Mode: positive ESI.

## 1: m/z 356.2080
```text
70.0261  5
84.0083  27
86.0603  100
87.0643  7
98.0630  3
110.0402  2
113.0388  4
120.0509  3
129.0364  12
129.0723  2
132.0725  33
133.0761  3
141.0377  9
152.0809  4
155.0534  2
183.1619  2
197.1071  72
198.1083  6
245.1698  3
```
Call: Low-mass fragments fit 86.0603 C4H8NO+, 84.0083 C3H2NO2+. No confident formula. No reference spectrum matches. Observed at 191 s.

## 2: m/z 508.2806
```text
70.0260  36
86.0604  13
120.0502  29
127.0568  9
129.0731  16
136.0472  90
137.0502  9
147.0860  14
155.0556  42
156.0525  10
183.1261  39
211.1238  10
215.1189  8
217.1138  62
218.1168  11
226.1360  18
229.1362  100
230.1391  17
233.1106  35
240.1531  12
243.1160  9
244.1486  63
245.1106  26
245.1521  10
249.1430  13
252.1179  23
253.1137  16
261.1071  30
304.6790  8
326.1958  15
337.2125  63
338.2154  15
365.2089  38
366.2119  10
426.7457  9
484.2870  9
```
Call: Low-mass fragments fit 86.0604 C4H8NO+. No confident formula. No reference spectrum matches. Observed at 181 s.

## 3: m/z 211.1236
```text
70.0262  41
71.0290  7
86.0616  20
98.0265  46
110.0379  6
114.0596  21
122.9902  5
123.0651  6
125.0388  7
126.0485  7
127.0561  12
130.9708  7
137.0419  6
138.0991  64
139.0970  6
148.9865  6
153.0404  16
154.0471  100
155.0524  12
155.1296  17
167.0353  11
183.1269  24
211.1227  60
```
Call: No confident formula. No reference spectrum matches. Observed at 234 s.

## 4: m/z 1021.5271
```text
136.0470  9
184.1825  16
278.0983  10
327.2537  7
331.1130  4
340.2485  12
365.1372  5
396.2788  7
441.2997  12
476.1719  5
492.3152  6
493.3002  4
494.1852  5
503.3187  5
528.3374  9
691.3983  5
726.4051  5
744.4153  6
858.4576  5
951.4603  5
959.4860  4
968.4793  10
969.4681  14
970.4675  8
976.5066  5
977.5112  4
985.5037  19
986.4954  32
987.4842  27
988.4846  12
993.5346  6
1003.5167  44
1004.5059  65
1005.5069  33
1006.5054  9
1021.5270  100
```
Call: Mass differences fit H2O to 1003.5167, 2 H2O to 985.5037. No confident formula. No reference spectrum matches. Observed at 242 s.

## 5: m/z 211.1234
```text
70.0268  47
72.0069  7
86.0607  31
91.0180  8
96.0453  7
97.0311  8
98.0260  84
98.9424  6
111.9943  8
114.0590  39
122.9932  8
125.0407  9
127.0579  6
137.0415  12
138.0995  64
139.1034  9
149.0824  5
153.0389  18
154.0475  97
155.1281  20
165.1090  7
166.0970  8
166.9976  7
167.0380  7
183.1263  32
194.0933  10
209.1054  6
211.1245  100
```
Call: No confident formula. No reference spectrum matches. Observed at 237 s.

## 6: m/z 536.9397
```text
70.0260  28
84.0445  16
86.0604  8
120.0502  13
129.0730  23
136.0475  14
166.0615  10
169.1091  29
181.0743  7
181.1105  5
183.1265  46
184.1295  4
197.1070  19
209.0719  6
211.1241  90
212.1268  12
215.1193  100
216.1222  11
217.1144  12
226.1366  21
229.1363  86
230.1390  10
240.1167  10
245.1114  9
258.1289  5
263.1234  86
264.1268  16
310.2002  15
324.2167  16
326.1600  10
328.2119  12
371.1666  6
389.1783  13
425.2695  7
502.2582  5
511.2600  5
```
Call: Low-mass fragments fit 86.0604 C4H8NO+, 84.0445 C4H6NO+. Possible markers: 84.0445 (glutamate or glutamine fragment). No confident formula. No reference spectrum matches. Observed at 190 s.

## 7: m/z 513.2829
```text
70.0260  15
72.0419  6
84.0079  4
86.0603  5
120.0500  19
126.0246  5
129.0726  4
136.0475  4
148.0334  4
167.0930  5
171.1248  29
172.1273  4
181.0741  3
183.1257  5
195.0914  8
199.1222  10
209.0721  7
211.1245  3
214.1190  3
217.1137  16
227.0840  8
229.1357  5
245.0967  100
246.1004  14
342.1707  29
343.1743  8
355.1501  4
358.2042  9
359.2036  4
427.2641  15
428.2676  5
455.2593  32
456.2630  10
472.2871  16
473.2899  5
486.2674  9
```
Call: Low-mass fragments fit 167.0930 C7H11N4O+, 86.0603 C4H8NO+. No confident formula. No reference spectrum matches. Observed at 194 s.

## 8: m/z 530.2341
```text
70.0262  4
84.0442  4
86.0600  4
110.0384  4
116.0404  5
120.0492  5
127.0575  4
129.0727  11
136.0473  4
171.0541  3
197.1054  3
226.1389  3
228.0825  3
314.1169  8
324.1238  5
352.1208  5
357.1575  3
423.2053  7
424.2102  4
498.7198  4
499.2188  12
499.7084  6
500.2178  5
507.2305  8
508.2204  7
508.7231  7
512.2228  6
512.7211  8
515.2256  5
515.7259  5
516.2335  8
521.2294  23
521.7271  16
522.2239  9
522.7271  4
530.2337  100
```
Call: Mass differences fit H2O to 512.2228. Low-mass fragments fit 86.0600 C4H8NO+, 84.0442 C4H6NO+. Possible markers: 84.0442 (glutamate or glutamine fragment). No confident formula. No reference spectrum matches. Observed at 244 s.

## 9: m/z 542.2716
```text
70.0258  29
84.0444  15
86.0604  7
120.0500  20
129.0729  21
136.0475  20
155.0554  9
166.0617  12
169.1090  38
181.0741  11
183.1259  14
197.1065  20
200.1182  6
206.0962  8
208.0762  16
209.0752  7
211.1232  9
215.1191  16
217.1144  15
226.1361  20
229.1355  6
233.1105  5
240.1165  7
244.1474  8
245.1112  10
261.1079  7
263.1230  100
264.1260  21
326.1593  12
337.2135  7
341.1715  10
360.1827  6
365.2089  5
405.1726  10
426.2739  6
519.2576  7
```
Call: Low-mass fragments fit 86.0604 C4H8NO+, 84.0444 C4H6NO+. Possible markers: 84.0444 (glutamate or glutamine fragment). No confident formula. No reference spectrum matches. Observed at 185 s.

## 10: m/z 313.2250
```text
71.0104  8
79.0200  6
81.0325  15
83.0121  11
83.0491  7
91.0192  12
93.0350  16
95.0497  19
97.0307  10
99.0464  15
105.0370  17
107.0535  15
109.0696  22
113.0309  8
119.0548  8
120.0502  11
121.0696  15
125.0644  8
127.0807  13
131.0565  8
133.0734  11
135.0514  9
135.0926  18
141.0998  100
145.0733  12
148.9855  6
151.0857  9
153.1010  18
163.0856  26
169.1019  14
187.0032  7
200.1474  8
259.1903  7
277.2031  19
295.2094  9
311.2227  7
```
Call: Mass differences fit 2 H2O to 277.2031. Low-mass fragments fit 83.0491 C5H7O+. No confident formula. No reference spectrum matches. Observed at 248 s.

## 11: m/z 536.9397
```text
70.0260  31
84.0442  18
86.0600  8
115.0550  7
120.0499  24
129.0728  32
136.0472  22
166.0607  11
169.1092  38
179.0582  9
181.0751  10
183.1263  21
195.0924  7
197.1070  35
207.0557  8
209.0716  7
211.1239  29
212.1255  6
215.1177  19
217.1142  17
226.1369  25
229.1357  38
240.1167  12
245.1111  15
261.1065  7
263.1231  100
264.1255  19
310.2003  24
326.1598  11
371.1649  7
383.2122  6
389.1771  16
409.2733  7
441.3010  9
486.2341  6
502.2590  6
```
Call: Low-mass fragments fit 86.0600 C4H8NO+, 84.0442 C4H6NO+. Possible markers: 84.0442 (glutamate or glutamine fragment). No confident formula. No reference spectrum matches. Observed at 194 s.

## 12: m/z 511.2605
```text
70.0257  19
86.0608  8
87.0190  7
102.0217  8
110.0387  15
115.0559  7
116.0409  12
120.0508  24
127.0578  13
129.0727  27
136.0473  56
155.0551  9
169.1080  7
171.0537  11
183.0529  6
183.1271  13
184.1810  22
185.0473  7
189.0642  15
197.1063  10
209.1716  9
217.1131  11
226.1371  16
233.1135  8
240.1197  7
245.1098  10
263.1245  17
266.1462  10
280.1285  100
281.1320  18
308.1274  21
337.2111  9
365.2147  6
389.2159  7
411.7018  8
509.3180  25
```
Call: Low-mass fragments fit 169.1080 C7H13N4O+. No confident formula. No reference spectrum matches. Observed at 244 s.

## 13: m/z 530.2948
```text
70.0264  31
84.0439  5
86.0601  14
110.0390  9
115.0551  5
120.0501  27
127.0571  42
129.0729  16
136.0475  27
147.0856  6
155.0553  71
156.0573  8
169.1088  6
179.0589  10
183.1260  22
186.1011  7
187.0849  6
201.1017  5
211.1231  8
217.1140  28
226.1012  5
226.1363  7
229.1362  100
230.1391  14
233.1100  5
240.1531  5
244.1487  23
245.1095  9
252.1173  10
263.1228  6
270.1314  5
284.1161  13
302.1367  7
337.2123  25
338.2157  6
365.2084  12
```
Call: Low-mass fragments fit 169.1088 C7H13N4O+, 86.0601 C4H8NO+, 84.0439 C4H6NO+. No confident formula. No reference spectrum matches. Observed at 191 s.

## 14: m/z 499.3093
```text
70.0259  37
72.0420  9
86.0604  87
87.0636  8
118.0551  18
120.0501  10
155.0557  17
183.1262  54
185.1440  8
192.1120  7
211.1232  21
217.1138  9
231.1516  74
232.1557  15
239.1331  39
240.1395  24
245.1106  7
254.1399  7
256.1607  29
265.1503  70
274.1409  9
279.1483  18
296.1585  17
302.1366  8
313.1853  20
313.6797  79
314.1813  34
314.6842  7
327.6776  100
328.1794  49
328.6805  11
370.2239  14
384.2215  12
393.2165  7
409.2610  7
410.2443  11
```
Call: Low-mass fragments fit 86.0604 C4H8NO+. No confident formula. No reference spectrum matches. Observed at 202 s.

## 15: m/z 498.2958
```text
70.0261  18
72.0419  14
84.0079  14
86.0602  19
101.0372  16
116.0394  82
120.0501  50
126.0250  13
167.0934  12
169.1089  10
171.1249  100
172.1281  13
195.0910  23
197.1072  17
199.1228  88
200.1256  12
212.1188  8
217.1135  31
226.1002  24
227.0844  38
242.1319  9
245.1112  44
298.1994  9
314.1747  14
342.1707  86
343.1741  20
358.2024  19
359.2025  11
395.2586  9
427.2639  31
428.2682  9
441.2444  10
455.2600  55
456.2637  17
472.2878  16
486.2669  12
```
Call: Low-mass fragments fit 86.0602 C4H8NO+, 84.0079 C3H2NO2+. No confident formula. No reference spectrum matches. Observed at 207 s.

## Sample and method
Study organism: Skin microbe isolates
Mass spectrometer: impact HD
Preparation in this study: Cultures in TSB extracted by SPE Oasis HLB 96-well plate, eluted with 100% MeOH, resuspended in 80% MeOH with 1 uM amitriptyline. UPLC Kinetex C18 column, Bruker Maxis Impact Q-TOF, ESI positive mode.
Extract: SPE HLB, 100% MeOH elution
Setting: human skin isolate
Medium: TSB
Material: culture extract of skin isolate
Project: Human Skin Microbiome Isolates
MassIVE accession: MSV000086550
